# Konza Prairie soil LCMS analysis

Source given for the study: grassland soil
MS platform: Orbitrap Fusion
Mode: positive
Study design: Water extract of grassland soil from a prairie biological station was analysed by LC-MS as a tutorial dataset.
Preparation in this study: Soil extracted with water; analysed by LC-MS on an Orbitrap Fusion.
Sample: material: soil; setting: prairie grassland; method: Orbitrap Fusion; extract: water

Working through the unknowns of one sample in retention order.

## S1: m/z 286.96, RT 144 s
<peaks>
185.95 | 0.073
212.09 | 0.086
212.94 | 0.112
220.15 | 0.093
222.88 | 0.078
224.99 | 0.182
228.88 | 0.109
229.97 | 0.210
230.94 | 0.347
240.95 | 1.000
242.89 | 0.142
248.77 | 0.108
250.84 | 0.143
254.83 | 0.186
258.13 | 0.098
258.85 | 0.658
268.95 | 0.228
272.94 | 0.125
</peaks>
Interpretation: Likely inorganic or metal-containing ion. Estimated probability 0.65.

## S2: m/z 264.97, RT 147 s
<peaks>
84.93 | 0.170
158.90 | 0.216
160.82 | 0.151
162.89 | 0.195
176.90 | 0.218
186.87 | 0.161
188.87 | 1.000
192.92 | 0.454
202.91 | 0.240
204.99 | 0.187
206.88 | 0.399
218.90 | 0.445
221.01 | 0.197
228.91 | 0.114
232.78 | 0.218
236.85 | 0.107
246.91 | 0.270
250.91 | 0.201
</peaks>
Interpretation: Likely inorganic or metal-containing ion. Estimated probability 0.65.

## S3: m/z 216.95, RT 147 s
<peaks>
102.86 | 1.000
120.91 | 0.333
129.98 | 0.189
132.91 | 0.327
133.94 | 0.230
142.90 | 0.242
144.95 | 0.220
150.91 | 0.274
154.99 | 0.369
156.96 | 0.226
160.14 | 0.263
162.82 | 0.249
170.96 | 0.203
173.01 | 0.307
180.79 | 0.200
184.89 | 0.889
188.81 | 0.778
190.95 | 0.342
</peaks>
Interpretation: Likely inorganic or metal-containing ion. Estimated probability 0.65.

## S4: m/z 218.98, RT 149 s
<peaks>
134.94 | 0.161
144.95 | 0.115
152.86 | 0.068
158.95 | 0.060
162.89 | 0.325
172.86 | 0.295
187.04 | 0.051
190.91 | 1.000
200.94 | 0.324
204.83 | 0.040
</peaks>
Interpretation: Likely inorganic or metal-containing ion. Estimated probability 0.65.

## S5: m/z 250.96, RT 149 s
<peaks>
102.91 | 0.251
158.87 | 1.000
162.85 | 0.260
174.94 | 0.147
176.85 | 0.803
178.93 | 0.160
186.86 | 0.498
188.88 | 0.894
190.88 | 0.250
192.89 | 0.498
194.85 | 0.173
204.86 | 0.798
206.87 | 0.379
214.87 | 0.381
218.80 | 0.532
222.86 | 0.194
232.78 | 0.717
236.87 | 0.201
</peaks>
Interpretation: Likely inorganic or metal-containing ion. Estimated probability 0.65.

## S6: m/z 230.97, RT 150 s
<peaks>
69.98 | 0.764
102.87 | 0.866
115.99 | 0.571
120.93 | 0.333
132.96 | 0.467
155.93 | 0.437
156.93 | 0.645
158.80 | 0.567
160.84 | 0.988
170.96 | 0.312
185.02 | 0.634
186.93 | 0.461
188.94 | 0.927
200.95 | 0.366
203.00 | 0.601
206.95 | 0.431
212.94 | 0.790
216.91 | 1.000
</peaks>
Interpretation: Likely inorganic or metal-containing ion. Estimated probability 0.65.

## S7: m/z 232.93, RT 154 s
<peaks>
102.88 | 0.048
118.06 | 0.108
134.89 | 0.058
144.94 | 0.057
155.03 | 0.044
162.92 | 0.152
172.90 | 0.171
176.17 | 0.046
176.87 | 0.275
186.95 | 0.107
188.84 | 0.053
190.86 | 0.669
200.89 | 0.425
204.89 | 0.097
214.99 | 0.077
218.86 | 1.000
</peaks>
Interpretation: Likely inorganic or metal-containing ion. Estimated probability 0.65.

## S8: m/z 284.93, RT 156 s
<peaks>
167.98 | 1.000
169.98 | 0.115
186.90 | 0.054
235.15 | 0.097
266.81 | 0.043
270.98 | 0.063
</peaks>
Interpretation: Likely inorganic or metal-containing ion. Estimated probability 0.65.

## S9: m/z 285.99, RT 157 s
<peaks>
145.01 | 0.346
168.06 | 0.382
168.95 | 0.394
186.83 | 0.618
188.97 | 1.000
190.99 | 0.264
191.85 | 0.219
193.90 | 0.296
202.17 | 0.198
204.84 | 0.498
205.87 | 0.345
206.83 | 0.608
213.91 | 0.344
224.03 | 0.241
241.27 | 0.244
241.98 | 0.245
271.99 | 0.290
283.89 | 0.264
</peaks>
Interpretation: Likely inorganic or metal-containing ion. Estimated probability 0.65.

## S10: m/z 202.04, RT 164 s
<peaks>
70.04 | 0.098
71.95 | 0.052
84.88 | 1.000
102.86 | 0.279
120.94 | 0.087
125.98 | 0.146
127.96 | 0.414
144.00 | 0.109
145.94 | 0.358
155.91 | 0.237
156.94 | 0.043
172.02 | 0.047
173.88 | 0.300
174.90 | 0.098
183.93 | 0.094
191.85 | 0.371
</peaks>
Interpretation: Likely inorganic or metal-containing ion. Estimated probability 0.65.

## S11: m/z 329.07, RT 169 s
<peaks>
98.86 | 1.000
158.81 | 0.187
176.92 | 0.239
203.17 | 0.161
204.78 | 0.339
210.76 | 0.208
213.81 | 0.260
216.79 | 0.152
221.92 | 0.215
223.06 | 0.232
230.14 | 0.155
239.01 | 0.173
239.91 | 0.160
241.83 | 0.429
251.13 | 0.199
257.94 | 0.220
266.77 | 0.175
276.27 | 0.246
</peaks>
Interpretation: Likely inorganic or metal-containing ion. Estimated probability 0.65.

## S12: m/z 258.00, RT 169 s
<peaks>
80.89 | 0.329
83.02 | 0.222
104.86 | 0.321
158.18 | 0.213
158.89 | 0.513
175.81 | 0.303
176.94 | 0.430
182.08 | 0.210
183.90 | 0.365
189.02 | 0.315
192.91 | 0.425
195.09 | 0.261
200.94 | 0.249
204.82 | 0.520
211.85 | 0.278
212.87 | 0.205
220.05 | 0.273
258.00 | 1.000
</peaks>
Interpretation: Likely inorganic or metal-containing ion. Estimated probability 0.65.

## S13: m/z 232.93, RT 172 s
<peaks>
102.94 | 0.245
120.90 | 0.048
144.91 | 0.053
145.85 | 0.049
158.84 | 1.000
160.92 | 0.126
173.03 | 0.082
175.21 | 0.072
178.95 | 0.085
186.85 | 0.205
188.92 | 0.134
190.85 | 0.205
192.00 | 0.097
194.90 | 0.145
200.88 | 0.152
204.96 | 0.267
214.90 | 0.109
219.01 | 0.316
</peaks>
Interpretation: Likely inorganic or metal-containing ion. Estimated probability 0.65.

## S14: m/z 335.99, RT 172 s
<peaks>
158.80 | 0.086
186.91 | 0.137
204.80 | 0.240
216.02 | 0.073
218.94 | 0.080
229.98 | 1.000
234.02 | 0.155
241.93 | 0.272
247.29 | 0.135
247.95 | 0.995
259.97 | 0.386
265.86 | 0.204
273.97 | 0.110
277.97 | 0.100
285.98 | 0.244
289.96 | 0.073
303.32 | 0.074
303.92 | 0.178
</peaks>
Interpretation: Likely inorganic or metal-containing ion. Estimated probability 0.65.

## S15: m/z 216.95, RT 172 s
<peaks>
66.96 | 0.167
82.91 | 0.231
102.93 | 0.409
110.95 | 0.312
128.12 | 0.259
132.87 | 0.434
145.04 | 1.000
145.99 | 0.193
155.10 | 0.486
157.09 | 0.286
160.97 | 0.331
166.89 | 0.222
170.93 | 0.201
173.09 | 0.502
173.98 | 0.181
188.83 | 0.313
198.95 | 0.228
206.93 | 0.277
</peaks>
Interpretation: Likely inorganic or metal-containing ion. Estimated probability 0.65.

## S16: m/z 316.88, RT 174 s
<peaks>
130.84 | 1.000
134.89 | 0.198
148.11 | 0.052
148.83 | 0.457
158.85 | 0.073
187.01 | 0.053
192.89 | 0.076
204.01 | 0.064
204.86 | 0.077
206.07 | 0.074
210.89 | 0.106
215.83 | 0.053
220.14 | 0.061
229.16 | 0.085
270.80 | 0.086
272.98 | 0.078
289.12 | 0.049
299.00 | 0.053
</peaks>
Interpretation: Likely inorganic or metal-containing ion. Estimated probability 0.65.

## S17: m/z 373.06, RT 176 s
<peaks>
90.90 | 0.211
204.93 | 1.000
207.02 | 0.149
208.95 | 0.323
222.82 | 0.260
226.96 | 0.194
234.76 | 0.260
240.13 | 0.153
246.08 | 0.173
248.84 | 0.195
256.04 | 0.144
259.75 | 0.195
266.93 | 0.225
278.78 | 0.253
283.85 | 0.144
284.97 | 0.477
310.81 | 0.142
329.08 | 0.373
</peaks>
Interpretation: Likely inorganic or metal-containing ion. Estimated probability 0.65.

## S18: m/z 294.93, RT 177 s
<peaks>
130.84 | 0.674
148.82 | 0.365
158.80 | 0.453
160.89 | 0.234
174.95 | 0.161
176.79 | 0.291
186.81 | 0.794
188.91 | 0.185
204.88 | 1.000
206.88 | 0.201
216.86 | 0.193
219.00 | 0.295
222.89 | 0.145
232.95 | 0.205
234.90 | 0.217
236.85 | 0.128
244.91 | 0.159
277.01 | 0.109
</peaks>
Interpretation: Likely inorganic or metal-containing ion. Estimated probability 0.65.

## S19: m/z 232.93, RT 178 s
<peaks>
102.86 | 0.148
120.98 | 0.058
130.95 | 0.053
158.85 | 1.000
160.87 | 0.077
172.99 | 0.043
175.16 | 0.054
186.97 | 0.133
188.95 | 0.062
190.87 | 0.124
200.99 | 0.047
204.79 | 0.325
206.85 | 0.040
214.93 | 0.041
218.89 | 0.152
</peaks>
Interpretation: Likely inorganic or metal-containing ion. Estimated probability 0.65.

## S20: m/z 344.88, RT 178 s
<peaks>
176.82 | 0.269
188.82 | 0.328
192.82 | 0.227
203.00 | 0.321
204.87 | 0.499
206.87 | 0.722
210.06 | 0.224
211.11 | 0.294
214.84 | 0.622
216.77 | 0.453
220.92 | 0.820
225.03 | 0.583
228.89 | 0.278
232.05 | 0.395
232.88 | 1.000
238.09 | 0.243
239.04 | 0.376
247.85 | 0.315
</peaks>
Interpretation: Likely inorganic or metal-containing ion. Estimated probability 0.65.

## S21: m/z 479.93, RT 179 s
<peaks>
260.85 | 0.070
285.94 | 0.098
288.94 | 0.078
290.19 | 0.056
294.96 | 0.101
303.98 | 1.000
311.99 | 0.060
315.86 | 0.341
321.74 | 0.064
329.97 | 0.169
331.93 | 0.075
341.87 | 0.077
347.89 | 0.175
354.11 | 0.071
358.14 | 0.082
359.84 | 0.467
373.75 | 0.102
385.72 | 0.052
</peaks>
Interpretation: Likely inorganic or metal-containing ion. Estimated probability 0.65.

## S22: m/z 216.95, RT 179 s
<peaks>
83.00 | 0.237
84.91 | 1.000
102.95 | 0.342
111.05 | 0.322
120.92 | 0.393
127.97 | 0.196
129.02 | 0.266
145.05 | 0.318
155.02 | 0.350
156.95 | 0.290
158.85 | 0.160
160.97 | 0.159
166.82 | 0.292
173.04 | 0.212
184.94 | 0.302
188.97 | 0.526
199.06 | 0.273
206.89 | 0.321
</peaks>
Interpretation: Likely inorganic or metal-containing ion. Estimated probability 0.65.

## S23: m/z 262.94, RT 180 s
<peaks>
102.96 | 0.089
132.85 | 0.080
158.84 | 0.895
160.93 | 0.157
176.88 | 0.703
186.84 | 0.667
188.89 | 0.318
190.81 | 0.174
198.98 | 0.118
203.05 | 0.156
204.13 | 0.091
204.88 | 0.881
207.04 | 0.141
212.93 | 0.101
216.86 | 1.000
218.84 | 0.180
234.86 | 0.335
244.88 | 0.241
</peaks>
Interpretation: Likely inorganic or metal-containing ion. Estimated probability 0.65.

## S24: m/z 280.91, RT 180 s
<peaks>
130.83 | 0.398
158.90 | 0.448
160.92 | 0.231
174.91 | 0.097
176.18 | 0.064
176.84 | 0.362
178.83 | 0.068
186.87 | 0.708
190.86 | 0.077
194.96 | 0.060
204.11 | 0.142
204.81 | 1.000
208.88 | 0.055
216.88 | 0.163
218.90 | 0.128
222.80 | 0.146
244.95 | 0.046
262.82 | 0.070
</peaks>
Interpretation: Likely inorganic or metal-containing ion. Estimated probability 0.65.

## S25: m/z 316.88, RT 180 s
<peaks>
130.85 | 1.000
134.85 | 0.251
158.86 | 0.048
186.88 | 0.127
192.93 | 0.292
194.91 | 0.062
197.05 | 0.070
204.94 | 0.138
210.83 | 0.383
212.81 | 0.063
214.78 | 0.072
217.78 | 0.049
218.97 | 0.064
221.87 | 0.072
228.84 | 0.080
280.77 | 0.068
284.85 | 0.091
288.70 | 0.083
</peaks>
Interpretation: Likely inorganic or metal-containing ion. Estimated probability 0.65.
